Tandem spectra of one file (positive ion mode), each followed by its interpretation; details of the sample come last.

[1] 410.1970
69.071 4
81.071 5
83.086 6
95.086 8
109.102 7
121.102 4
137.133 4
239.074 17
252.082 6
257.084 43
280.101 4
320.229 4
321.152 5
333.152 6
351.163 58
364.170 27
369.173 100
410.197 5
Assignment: Best ion formula, uncertain: C24H28NO5+. This ion alone may not settle the call. Observed at 13.3 min.

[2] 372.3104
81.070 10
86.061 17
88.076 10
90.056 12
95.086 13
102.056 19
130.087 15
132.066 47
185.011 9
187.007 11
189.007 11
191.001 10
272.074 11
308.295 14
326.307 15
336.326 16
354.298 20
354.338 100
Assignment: Composition C21H42NO4+; not identified further. Observed at 13.3 min.

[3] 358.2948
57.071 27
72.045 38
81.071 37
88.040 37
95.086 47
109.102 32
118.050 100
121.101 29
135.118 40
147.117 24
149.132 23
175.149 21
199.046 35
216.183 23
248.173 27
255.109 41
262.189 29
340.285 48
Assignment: Best ion formula, uncertain: C20H40NO4+. Observed at 13.2 min.
Assigned peaks: 57.071: C4H9+; 72.045: C3H6NO+; 81.071: C6H9+; 88.040: C3H6NO2+; 95.086: C7H11+; 109.102: C8H13+; 118.050: C4H8NO3+; 121.101: C9H13+; 135.118: C10H15+; 147.117: C11H15+; 149.132: C11H17+; 175.149: C13H19+

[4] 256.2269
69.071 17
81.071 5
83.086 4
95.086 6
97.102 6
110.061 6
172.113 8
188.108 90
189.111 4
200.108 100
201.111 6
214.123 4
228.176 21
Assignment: Fragments with one fitting formula: 97.102 C7H13+, 95.086 C7H11+, 81.071 C6H9+, 69.071 C5H9+. Formula: undetermined. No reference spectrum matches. Observed at 13.2 min.

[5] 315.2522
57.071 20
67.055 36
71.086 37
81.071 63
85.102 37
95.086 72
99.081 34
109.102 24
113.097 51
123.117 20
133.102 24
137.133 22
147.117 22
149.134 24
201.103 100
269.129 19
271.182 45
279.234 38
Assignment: Composition C18H35O4+; not identified further. Likely class: Fatty Acyls. Observed at 13.2 min.
Assigned peaks: 57.071: C4H9+; 67.055: C5H7+; 71.086: C5H11+; 81.071: C6H9+; 85.102: C6H13+; 95.086: C7H11+; 99.081: C6H11O+; 109.102: C8H13+; 113.097: C7H13O+; 123.117: C9H15+; 133.102: C10H13+; 137.133: C10H17+; 147.117: C11H15+; 149.134: C11H17+; 279.234: C18H31O2+ (loss of 2 H2O)

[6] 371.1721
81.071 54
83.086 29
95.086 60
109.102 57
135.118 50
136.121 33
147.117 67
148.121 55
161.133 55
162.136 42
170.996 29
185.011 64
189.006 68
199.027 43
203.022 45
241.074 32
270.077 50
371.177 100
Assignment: Fragments with one fitting formula: 161.133 C12H17+, 147.117 C11H15+, 135.118 C10H15+, 109.102 C8H13+, 95.086 C7H11+, 83.086 C6H11+, 81.071 C6H9+. Formula: undetermined. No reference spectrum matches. Observed at 13.3 min.

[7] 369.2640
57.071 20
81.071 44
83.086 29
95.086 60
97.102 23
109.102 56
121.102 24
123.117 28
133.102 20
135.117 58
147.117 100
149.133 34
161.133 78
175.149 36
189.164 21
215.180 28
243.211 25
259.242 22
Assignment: Ranked ion formulas (unconfirmed): C21H37O5+, score 0.64. Top candidate: [M+H]+ of C21H36O5. Under C21H37O5+: main product ions: 259.242 C19H31+, 243.211 C18H27+, 189.164 C14H21+, 175.149 C13H19+, 161.133 C12H17+, 149.133 C11H17+, 147.117 C11H15+, 135.117 C10H15+, 133.102 C10H13+, 123.117 C9H15+, 121.102 C9H13+, 109.102 C8H13+, 97.102 C7H13+, 95.086 C7H11+, 83.086 C6H11+, 81.071 C6H9+, 57.071 C4H9+. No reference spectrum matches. Observed at 13.3 min.

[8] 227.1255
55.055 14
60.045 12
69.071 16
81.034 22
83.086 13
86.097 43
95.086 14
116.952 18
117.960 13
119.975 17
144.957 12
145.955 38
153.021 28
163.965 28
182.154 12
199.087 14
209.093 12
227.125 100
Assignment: Fragments with one fitting formula: 83.086 C6H11+, 69.071 C5H9+, 60.045 C2H6NO+. Formula: undetermined. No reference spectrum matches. Observed at 13.3 min.

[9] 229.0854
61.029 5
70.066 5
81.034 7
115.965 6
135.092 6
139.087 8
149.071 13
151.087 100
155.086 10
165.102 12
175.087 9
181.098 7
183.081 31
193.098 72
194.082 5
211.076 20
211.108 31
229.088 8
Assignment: Best ion formula, uncertain: C14H13O3+. Observed at 13.2 min.

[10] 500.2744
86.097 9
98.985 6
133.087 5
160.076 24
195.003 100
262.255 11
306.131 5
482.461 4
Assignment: Likely formula C23H44NO7P ([M+Na]+, ion C23H44NNaO7P+). Likely class: Glycerophospholipids. A better scan would help confirm this. Observed at 13.3 min.
Structure candidates for C23H44NO7P [M+Na]+, most likely first: GP-NAE 18:2, CCCCCC=CCC=CCCCCCCCC(=O)NCCOP(=O)(O)OCC(O)CO (0.21); other (0.79)
Assigned peaks: 86.097: C5H12N+; 133.087: C6H13O3+; 160.076: C10H10NO+; 195.003: C3H9NaO6P+; 262.255: C18H32N+

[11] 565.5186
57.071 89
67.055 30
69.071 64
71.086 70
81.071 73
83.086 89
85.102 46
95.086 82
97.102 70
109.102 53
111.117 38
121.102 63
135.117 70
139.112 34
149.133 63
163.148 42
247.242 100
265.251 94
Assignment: Best ion formula, uncertain: C36H69O4+. Likely class: Fatty Acyls. Observed at 13.2 min.
Assigned peaks: 57.071: C4H9+; 67.055: C5H7+; 69.071: C5H9+; 71.086: C5H11+; 81.071: C6H9+; 83.086: C6H11+; 85.102: C6H13+; 95.086: C7H11+; 97.102: C7H13+; 109.102: C8H13+; 111.117: C8H15+; 121.102: C9H13+; 135.117: C10H15+; 139.112: C9H15O+; 149.133: C11H17+; 163.148: C12H19+; 247.242: C18H31+

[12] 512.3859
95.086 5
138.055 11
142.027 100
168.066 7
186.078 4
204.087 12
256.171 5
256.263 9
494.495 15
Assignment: Best ion formula, uncertain: C29H55NO4P+. Observed at 13.3 min.
Assigned peaks: 95.086: C7H11+; 142.027: C2H9NO4P+; 256.171: C17H22NO+

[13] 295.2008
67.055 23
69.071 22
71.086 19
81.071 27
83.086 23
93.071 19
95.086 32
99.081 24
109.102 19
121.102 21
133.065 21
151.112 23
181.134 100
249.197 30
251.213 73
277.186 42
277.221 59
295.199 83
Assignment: Neutral losses: CO2 to 251.213, CH2O2 to 249.197. Fragments with one fitting formula: 151.112 C10H15O+, 133.065 C9H9O+, 121.102 C9H13+, 109.102 C8H13+, 99.081 C6H11O+, 95.086 C7H11+, 93.071 C7H9+, 83.086 C6H11+, 81.071 C6H9+, 69.071 C5H9+. Formula: undetermined. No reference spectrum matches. Observed at 13.3 min.

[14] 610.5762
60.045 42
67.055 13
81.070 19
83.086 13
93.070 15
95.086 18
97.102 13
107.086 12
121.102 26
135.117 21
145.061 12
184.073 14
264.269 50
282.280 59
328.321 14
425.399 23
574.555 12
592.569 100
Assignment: Likely the lipid Cer 38:1;O3 (C38H75NO4, [M+H]+). Observed at 13.3 min.
Assigned peaks: 60.045: C2H6NO+; 67.055: C5H7+; 81.070: C6H9+; 83.086: C6H11+; 93.070: C7H9+; 95.086: C7H11+; 97.102: C7H13+; 107.086: C8H11+; 121.102: C9H13+; 135.117: C10H15+; 264.269: C18H34N+; 282.280: C18H36NO+; 592.569: C38H74NO3+ (loss of H2O)

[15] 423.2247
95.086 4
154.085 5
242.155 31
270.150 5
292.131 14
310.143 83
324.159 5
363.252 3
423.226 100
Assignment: Formula: undetermined. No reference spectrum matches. Observed at 13.3 min.

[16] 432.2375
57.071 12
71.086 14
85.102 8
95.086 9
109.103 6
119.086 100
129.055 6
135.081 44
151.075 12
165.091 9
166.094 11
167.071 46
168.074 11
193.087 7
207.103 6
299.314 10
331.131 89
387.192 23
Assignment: Best ion formula, uncertain: C24H34NO6+. A better scan would help confirm this. Observed at 13.2 min.
Assigned peaks: 57.071: C4H9+; 71.086: C5H11+; 85.102: C6H13+; 95.086: C7H11+; 119.086: C9H11+; 129.055: C6H9O3+; 135.081: C9H11O+; 151.075: C9H11O2+; 165.091: C10H13O2+; 167.071: C9H11O3+; 193.087: C11H13O3+; 207.103: C12H15O3+

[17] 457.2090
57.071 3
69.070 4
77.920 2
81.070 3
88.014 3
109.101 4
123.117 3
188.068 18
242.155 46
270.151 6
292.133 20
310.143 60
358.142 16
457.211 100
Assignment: Fragments with one fitting formula: 123.117 C9H15+, 109.101 C8H13+, 69.070 C5H9+. Formula: undetermined. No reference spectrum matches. Observed at 13.3 min.

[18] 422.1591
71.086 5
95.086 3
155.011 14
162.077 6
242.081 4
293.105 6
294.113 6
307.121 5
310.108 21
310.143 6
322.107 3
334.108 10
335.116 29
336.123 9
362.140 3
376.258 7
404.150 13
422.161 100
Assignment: Best ion formula, uncertain: C24H24NO6+. A better scan would help confirm this. Observed at 13.3 min.
Assigned peaks: 71.086: C5H11+; 95.086: C7H11+; 162.077: C6H12NO4+; 242.081: C14H12NO3+; 294.113: C18H16NO3+; 307.121: C19H17NO3+•; 310.108: C18H16NO4+; 335.116: C20H17NO4+•; 336.123: C20H18NO4+ (loss of C4H6O2); 362.140: C22H20NO4+ (loss of C2H4O2); 404.150: C24H22NO5+ (loss of H2O); 422.161: C24H24NO6+ precursor

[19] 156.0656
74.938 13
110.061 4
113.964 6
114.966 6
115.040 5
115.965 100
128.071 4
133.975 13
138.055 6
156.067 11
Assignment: Best ion formula, uncertain: C7H10NO3+. This spectrum alone may not be enough to confirm it. Some main peaks are unassigned, so the spectrum may be mixed. Observed at 13.2 min.

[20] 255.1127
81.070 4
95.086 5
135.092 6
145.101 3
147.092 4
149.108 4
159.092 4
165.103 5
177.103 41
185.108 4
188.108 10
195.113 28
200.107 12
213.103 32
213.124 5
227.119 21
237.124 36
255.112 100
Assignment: Neutral losses: CO to 227.119, C2H2O to 213.103. Fragments with one fitting formula: 165.103 C9H13N2O+, 149.108 C9H13N2+, 135.092 C8H11N2+, 95.086 C7H11+, 81.070 C6H9+. Formula: undetermined. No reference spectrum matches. Observed at 13.3 min.

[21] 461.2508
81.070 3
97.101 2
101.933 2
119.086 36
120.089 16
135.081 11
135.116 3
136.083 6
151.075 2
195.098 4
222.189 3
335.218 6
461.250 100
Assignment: Fragments with one fitting formula: 135.081 C9H11O+, 119.086 C9H11+, 81.070 C6H9+. Formula: undetermined. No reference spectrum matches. Observed at 13.2 min.

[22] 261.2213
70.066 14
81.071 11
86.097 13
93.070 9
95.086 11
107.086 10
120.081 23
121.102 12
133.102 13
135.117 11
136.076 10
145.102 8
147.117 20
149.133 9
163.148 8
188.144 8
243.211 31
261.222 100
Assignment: Neutral losses: H2O to 243.211. Fragments with one fitting formula: 149.133 C11H17+, 147.117 C11H15+, 145.102 C11H13+, 135.117 C10H15+, 133.102 C10H13+, 121.102 C9H13+, 107.086 C8H11+, 95.086 C7H11+, 93.070 C7H9+, 81.071 C6H9+. Formula: undetermined. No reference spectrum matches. Observed at 13.3 min.

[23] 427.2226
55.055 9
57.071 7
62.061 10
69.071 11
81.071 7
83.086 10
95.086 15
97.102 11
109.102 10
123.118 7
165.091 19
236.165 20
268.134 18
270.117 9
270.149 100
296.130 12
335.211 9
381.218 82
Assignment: Likely formula C24H30N2O5 ([M+H]+, ion C24H31N2O5+). Observed at 13.3 min.
Assigned peaks: 55.055: C4H7+; 57.071: C4H9+; 62.061: C2H8NO+; 69.071: C5H9+; 81.071: C6H9+; 83.086: C6H11+; 95.086: C7H11+; 97.102: C7H13+; 109.102: C8H13+; 123.118: C9H15+; 165.091: C10H13O2+; 236.165: C14H22NO2+; 268.134: C17H18NO2+; 270.149: C17H20NO2+; 296.130: C18H18NO3+; 381.218: C23H29N2O3+ (loss of CH2O2)

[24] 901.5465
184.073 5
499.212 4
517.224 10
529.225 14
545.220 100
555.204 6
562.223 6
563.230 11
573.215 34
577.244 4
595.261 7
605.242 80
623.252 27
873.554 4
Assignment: Likely formula C55H72N4O7 ([M+H]+, ion C55H73N4O7+). Likely class: Tetrapyrroles and derivatives. Observed at 13.2 min.
Structure candidates for C55H72N4O7 [M+H]+, most likely first: C=Cc1c(C)c2cc3nc(c4c5[nH]c(cc6nc(cc1[nH]2)C(C=O)=C6CC)c(C)c5C(=O)C4(O)C(=O)OC)C(CCC(=O)OCC=C(C)CCCC(C)CCCC(C)CCCC(C)C)C3C (0.30); other (0.70)
Assigned peaks: 184.073: C7H10N3O3+; 545.220: C33H29N4O4+; 563.230: C33H31N4O5+; 573.215: C34H29N4O5+; 605.242: C35H33N4O6+; 623.252: C35H35N4O7+; 873.554: C54H73N4O6+ (loss of CO)

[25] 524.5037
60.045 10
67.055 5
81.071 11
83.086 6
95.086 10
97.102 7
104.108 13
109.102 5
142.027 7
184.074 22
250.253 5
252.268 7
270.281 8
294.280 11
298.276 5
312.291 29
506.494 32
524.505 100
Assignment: Fragments with one fitting formula: 109.102 C8H13+, 104.108 C5H14NO+, 97.102 C7H13+, 95.086 C7H11+, 83.086 C6H11+, 81.071 C6H9+, 67.055 C5H7+, 60.045 C2H6NO+. Commonly read as 104.108 (choline), though other structures fit. Formula: undetermined. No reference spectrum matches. Observed at 13.3 min.

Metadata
Source given for the study: cereal vinegar sediment (food)
Mass spectrometer: Q Exactive HF-X
Preparation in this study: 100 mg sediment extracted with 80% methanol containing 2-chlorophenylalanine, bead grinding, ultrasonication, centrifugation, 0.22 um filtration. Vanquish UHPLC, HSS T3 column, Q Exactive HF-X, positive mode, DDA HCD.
Method: positive mode, HSS T3, Q Exactive HF-X
Material: cereal vinegar sediment
Extract: 80% methanol
Dataset: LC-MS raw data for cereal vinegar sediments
